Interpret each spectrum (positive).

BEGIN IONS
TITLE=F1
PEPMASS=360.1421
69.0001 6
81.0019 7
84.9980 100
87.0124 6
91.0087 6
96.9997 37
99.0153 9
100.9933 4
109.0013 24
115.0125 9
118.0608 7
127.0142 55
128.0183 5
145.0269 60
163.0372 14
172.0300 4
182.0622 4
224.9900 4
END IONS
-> Formula candidates: C15H26N3O3S2+ (59% of fragment height). tR 0.3 min.

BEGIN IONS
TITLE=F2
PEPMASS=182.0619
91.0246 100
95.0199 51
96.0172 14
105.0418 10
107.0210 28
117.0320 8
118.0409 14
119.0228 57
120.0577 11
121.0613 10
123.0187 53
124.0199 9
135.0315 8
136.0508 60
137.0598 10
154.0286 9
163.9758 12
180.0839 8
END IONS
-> Unassigned. tR 0.4 min.

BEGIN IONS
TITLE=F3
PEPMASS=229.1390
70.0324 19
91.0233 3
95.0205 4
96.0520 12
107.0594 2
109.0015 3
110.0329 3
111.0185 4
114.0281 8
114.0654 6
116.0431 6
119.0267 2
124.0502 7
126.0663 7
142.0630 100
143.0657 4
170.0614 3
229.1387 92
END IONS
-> By mass alone: 126.0663 C5H8N3O+, 124.0502 C5H6N3O+. tR 0.4 min.

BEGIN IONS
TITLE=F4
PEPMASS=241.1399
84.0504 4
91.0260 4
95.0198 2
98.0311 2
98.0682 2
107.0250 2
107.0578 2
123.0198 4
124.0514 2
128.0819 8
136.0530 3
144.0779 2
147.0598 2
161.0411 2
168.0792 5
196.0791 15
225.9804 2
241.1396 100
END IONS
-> By mass alone: 128.0819 C5H10N3O+. tR 0.5 min.

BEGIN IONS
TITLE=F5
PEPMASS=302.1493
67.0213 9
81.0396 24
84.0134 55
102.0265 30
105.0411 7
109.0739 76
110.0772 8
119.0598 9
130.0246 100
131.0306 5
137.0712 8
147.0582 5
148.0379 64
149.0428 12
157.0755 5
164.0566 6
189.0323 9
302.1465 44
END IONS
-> By mass alone: 137.0712 C7H9N2O+. tR 0.7 min.

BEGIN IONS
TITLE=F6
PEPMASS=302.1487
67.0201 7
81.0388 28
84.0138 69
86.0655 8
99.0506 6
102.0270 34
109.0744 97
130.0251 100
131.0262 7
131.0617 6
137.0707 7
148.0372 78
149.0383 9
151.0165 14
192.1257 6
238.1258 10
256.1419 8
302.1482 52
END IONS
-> By mass alone: 137.0707 C7H9N2O+. tR 0.8 min.

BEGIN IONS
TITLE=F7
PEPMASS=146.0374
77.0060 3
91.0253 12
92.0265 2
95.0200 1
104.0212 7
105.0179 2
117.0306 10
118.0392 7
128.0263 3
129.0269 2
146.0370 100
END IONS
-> Neutral losses: H2O to 128.0263. tR 1.3 min.

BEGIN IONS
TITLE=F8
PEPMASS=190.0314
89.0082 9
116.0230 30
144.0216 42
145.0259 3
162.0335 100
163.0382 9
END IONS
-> Probably not a sample metabolite as such: calcium adduct ion, CaC6H13NOCl+. tR 1.4 min.

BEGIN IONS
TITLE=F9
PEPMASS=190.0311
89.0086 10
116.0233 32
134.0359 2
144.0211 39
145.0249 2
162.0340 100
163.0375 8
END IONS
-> Probably not a sample metabolite as such: calcium adduct ion, CaC6H13NOCl+. tR 1.4 min.

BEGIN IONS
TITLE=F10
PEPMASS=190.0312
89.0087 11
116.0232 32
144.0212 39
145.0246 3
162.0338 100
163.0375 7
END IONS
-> Probably not a sample metabolite as such: calcium adduct ion, CaC6H13NOCl+. tR 1.5 min.

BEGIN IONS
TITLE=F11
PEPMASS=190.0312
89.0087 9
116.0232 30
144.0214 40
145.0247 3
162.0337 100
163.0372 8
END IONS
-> Probably not a sample metabolite as such: calcium adduct ion, CaC6H13NOCl+. tR 1.5 min.

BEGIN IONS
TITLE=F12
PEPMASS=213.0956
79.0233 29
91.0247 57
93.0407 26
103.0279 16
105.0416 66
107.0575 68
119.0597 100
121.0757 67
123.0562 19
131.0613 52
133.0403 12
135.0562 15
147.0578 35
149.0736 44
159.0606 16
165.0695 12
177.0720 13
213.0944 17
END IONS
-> Not annotated. tR 2.4 min.

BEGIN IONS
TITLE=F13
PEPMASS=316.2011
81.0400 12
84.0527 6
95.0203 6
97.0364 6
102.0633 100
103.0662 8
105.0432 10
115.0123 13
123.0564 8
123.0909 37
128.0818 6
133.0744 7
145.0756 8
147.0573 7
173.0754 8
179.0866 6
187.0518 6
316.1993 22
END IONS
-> By mass alone: 128.0818 C5H10N3O+. tR 2.4 min.

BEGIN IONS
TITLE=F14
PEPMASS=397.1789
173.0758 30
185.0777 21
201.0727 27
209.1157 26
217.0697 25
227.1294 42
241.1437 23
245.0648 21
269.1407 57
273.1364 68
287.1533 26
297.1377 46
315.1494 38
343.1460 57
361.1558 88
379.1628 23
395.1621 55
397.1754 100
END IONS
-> Neutral losses: 3 H2O to 343.1460. tR 2.7 min.

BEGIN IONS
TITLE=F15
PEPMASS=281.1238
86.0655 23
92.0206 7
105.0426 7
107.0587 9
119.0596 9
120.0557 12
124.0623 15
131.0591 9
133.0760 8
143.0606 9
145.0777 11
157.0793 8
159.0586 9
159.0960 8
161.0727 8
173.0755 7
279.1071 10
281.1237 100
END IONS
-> By mass alone: 143.0606 C9H7N2+, 120.0557 C6H6N3+. tR 2.7 min.

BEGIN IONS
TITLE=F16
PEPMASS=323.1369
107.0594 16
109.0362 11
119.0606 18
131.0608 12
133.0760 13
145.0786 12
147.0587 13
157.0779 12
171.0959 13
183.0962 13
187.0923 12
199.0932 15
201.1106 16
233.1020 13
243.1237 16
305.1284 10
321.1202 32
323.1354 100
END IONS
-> By mass alone: 131.0608 C8H7N2+, 119.0606 C7H7N2+. tR 2.7 min.

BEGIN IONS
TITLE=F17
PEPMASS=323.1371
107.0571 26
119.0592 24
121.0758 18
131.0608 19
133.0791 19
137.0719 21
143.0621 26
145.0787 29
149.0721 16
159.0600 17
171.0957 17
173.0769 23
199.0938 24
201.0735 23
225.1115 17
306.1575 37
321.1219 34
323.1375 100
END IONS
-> By mass alone: 131.0608 C8H7N2+, 121.0758 C7H9N2+. tR 2.8 min.

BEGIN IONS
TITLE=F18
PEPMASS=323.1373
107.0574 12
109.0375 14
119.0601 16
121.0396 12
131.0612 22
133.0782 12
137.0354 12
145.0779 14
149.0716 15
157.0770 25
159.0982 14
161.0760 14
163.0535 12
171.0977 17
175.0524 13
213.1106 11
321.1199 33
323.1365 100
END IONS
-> By mass alone: 119.0601 C7H7N2+. tR 2.8 min.

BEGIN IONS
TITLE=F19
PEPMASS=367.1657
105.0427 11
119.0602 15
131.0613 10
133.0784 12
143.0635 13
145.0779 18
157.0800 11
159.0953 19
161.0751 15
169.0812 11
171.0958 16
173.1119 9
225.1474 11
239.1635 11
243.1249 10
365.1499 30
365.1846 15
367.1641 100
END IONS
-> Ion formula probably C21H23N2O4+. tR 2.8 min.

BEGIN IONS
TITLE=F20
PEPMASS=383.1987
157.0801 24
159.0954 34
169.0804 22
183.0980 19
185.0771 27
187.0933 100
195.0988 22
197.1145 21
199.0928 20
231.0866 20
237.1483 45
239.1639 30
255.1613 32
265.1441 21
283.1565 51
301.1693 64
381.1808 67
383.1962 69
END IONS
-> Ion formula probably C22H27N2O4+. tR 2.8 min.

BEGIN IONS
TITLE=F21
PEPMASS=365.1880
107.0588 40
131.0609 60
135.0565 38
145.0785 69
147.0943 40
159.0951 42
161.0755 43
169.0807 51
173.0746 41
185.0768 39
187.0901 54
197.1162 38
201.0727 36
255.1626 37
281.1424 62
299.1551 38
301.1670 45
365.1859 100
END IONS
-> Ion formula probably C22H25N2O3+. This ion alone may not settle the call. Much of the strong signal is not assigned to this ion. tR 2.8 min.

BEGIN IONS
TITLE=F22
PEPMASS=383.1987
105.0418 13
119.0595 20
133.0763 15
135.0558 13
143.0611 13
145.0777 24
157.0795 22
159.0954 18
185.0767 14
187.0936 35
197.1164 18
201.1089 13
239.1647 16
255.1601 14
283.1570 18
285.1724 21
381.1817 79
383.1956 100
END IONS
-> Ion formula probably C22H27N2O4+. tR 2.9 min.

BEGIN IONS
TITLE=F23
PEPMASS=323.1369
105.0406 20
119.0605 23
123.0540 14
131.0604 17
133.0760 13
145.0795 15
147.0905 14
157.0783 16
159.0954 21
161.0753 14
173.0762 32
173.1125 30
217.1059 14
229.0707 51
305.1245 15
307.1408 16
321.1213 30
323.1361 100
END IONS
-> By mass alone: 131.0604 C8H7N2+, 119.0605 C7H7N2+. tR 2.9 min.

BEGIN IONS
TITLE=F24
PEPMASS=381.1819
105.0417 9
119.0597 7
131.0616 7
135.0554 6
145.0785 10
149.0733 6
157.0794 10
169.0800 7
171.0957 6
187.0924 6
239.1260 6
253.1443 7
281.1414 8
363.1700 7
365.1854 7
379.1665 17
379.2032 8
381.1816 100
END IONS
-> C22H25N2O4+; most likely C22H24N2O4 as [M+H]+. No structure assigned. tR 2.9 min.

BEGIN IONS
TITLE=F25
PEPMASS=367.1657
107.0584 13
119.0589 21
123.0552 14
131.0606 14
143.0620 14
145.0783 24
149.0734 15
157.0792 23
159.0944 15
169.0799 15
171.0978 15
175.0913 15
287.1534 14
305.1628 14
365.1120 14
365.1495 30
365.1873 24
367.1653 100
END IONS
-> Ion formula probably C21H23N2O4+. tR 2.9 min.

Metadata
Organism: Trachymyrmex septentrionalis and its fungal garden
Mass spectrometer: impact HD
Extract: dichloromethane:methanol 2:1
Material: fungus garden
Chamber: bottom
Latitude and longitude as deposited: 39.75 N, 74.58 W
Data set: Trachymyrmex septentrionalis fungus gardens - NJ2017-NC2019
